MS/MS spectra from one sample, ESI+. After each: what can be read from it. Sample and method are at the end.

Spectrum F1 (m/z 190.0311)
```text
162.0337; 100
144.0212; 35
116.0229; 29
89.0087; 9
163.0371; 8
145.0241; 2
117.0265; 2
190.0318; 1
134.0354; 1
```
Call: Reads as calcium adduct ion (CaC6H13NOCl+). Eluted at 89 s.

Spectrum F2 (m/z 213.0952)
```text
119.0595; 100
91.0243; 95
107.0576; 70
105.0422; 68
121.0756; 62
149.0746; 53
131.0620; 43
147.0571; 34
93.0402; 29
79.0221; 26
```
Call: Not annotated. Eluted at 136 s.

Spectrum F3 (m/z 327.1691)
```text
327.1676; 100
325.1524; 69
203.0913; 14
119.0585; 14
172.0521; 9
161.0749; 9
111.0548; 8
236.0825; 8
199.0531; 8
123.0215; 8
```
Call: Ion formula probably C17H24N2NaO3+. A better scan would help confirm this. Eluted at 160 s.

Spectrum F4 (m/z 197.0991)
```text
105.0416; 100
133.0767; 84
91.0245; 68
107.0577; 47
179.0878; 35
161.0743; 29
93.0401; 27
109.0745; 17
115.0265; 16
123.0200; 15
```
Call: Neutral losses: H2O to 179.0878. Eluted at 179 s.

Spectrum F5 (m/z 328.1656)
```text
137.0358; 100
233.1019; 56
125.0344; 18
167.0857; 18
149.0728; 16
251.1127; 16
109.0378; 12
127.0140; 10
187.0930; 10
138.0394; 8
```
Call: Low-mass fragments fit 167.0857 C13H11+, 125.0344 C5H5N2O2+. Eluted at 186 s.

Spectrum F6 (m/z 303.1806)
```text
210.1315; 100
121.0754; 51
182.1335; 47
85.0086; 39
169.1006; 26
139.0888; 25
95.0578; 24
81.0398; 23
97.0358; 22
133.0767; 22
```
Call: Not annotated. Eluted at 187 s.

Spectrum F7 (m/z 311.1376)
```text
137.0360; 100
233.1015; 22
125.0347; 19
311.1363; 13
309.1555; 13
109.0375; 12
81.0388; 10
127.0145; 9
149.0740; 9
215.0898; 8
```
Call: Low-mass fragments fit 125.0347 C5H5N2O2+. Eluted at 188 s.

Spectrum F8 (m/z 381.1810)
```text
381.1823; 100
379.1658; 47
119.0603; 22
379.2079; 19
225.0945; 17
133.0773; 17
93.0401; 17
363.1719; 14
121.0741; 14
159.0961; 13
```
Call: Composition C22H25N2O4+; not identified further. A better scan would help confirm this. Eluted at 191 s.

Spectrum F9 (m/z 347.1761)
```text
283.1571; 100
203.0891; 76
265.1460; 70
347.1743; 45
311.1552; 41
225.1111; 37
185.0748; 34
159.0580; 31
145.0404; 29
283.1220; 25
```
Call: Ion formula probably C22H23N2O2+. This ion alone may not settle the call. Some main peaks are unassigned, so the spectrum may be mixed. Eluted at 194 s.

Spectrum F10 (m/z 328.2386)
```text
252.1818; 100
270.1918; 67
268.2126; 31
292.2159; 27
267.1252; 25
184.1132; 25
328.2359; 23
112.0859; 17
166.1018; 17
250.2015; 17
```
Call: Neutral losses: 2 H2O to 292.2159. Eluted at 195 s.

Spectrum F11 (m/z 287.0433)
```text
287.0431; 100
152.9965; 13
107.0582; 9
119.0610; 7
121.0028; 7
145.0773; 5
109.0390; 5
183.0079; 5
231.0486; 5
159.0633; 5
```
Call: Unassigned. Eluted at 196 s.

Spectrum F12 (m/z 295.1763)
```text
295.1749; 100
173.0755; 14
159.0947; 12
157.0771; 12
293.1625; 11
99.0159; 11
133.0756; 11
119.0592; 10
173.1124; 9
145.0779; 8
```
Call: Ion formula probably C14H31O2S2+. A better scan would help confirm this. Eluted at 198 s.

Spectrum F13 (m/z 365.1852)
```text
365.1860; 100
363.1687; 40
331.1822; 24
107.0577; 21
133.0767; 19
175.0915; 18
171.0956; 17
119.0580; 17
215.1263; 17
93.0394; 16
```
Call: Ion formula probably C22H25N2O3+. A better scan would help confirm this. Eluted at 202 s.

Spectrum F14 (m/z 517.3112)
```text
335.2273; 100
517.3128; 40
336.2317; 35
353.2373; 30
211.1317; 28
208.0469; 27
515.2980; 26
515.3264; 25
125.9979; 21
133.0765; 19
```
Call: Low-mass fragments fit 133.0765 C8H9N2+. Eluted at 207 s.

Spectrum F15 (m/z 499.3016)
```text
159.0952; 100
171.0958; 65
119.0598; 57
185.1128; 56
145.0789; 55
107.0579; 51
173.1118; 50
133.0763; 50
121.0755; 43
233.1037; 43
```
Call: Low-mass fragments fit 133.0763 C8H9N2+. Eluted at 212 s.

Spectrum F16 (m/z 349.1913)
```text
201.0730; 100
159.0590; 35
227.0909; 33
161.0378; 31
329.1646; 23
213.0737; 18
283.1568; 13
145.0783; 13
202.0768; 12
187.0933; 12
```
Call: Ion formula probably C22H25N2O2+. This ion alone may not settle the call. Some main peaks are unassigned, so the spectrum may be mixed. Eluted at 214 s.

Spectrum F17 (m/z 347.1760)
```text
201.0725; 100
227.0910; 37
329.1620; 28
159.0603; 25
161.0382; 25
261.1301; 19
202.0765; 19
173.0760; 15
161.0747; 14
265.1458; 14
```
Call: Ion formula probably C22H23N2O2+. This ion alone may not settle the call. Some main peaks are unassigned, so the spectrum may be mixed. Eluted at 216 s.

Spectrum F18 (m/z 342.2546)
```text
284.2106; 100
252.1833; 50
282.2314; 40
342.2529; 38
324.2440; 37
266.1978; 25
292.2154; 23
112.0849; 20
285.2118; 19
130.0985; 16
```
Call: Neutral losses: H2O to 324.2440. Eluted at 217 s.

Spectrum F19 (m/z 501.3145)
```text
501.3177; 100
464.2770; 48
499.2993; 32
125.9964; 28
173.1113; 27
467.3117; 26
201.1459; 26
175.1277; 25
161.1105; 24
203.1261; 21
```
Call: Unassigned. Eluted at 233 s.

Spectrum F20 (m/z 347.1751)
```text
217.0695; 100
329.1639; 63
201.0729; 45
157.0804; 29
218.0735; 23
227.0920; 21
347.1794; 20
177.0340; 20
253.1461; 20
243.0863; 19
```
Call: Neutral losses: H2O to 329.1639. Eluted at 236 s.

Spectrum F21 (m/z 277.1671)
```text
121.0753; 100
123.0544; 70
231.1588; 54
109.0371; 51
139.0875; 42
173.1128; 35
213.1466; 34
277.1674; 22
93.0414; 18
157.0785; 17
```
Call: Unassigned. Eluted at 238 s.

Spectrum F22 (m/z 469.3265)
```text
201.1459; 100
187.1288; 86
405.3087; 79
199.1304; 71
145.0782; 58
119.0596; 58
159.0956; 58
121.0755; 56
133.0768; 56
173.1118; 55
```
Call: Neutral losses: CH2O2 + H2O to 405.3087. Eluted at 238 s.

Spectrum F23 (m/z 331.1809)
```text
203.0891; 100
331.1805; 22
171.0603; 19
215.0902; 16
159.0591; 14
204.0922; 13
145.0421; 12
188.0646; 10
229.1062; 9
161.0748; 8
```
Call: Formula candidates: C14H27N4O3S+ (44% of fragment height). Eluted at 241 s.

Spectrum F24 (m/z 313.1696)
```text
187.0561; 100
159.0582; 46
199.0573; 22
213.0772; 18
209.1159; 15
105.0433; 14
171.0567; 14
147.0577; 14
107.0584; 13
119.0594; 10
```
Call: Unassigned. Eluted at 242 s.

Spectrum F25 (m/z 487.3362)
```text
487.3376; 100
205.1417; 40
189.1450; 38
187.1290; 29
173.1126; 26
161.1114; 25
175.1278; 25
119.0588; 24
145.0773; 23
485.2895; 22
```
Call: Unassigned. Eluted at 243 s.

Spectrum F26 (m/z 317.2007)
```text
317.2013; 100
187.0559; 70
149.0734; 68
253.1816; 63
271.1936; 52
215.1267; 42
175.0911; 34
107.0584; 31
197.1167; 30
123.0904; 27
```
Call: Neutral losses: CH2O2 to 271.1936. Eluted at 246 s.

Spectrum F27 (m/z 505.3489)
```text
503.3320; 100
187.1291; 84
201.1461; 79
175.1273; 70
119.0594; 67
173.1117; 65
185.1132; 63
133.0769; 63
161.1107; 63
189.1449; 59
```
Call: No annotation. Eluted at 253 s.

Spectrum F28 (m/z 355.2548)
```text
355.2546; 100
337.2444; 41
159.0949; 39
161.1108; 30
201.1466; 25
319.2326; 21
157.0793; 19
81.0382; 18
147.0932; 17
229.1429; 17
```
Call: Neutral losses: H2O to 337.2444, 2 H2O to 319.2326. Eluted at 254 s.

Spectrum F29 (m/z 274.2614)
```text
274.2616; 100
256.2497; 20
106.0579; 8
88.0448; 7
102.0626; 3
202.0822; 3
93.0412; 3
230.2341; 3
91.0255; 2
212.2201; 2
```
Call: Neutral losses: H2O to 256.2497. Eluted at 254 s.

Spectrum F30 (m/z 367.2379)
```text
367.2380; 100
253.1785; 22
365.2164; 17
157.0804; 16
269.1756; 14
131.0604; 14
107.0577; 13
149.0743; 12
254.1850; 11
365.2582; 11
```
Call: Low-mass fragments fit 131.0604 C8H7N2+. Eluted at 257 s.

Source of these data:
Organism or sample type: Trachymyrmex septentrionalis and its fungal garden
MS platform: impact HD
Study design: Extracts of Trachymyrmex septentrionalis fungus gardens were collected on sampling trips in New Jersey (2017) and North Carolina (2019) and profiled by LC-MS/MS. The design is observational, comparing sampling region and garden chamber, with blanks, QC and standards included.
Extract: dichloromethane:methanol 2:1
Material: fungus garden
Latitude and longitude as deposited: 39.92 N, 74.52 W
Project: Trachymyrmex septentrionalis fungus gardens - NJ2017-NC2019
